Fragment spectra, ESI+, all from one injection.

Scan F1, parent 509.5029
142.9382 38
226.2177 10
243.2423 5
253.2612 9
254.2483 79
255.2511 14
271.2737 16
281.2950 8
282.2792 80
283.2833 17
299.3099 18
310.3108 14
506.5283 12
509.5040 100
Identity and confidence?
[M+H]+ of C32H64N2O2; a weak lead is N-[2-(tetradecanoylamino)ethyl]hexadecanamide, CCCCCCCCCCCCCCCC(=O)NCCNC(=O)CCCCCCCCCCCCC or something close to it. This scan alone may not settle the call. Confidence 0.60. It comes off at 9.7 min.
Fragment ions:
243.2423 C14H31N2O+
254.2483 C16H32NO+
271.2737 C16H35N2O+
281.2950 C18H37N2+
282.2792 C18H36NO+
310.3108 C20H40NO+
509.5040 C32H65N2O2+ (precursor)
Possible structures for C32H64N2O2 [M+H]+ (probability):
N-[2-(tetradecanoylamino)ethyl]hexadecanamide, CCCCCCCCCCCCCCCC(=O)NCCNC(=O)CCCCCCCCCCCCC: 60%
not listed: 40%

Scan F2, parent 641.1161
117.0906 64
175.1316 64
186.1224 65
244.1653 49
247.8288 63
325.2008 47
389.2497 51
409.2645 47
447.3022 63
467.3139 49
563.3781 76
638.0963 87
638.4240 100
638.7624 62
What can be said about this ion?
Tentative composition C30H25O16+. This scan alone may not settle the call. Much of the strong signal is not assigned to this ion. It comes off at 9.8 min.

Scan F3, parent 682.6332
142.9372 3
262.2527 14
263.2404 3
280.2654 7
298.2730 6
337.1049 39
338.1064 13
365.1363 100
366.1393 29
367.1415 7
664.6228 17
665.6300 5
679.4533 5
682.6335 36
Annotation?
Composition C42H84NO5+; not identified further. It comes off at 9.8 min.

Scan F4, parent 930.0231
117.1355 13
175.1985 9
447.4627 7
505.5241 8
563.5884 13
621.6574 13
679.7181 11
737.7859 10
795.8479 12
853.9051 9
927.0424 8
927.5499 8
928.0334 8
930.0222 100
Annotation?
No confident match or formula. It comes off at 9.5 min.

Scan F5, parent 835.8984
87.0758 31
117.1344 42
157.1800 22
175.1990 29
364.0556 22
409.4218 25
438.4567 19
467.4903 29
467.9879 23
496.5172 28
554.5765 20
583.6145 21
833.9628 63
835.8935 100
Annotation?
Not annotated. It comes off at 9.6 min.

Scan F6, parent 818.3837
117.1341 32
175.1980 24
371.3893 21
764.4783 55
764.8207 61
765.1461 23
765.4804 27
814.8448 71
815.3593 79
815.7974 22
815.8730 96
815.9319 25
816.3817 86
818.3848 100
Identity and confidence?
Unknown. It comes off at 9.6 min.

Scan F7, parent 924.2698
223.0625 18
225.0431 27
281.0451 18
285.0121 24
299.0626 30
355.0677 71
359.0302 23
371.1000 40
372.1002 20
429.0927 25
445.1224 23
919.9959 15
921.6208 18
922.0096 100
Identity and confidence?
Likely siloxane background ion. Confidence 0.95. It comes off at 9.9 min.

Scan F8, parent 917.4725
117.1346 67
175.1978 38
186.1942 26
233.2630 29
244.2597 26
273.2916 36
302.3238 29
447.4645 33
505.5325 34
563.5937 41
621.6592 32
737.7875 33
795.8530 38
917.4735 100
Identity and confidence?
Unknown. It comes off at 9.6 min.

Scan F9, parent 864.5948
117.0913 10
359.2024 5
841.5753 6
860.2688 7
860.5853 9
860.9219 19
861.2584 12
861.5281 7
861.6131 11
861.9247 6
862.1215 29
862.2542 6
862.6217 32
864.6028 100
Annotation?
By mass alone: 117.0913 C6H13O2+. It comes off at 9.9 min.

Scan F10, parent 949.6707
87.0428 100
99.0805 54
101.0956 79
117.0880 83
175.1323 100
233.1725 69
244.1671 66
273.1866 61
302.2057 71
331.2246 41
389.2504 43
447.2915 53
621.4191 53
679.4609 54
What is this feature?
By mass alone: 99.0805 C6H11O+. It comes off at 9.9 min.

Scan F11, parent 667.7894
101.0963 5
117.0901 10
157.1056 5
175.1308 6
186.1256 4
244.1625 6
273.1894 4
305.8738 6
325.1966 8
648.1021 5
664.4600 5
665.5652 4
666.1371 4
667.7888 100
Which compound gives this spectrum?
Likely inorganic or metal-containing ion. This scan alone may not settle the call. Confidence 0.78. It comes off at 9.9 min.

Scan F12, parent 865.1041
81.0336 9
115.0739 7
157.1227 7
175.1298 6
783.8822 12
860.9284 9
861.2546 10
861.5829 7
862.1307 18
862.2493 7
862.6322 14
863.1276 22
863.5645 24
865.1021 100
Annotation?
By mass alone: 157.1227 C9H17O2+, 81.0336 C5H5O+. It comes off at 9.9 min.

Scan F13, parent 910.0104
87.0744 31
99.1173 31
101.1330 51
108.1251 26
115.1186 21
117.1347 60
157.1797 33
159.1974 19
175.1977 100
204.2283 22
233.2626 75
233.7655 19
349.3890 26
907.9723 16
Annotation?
By mass alone: 101.1330 C7H17+, 99.1173 C7H15+. It comes off at 9.6 min.

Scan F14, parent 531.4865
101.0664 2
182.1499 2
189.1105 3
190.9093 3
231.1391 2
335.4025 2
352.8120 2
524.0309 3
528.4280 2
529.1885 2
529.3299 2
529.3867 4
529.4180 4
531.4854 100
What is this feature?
Tentative composition C32H64N2NaO2+. Another ion of the same compound would help confirm this. It comes off at 9.7 min.

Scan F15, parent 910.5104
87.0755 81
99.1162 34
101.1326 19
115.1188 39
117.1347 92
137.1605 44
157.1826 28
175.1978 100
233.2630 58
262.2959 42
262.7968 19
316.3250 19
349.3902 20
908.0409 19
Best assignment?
By mass alone: 101.1326 C7H17+, 99.1162 C7H15+. It comes off at 9.6 min.

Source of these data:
Organism: Homo sapiens
Acquired on: maXis
Sample: material: feces
Dataset: Danone fermentation study
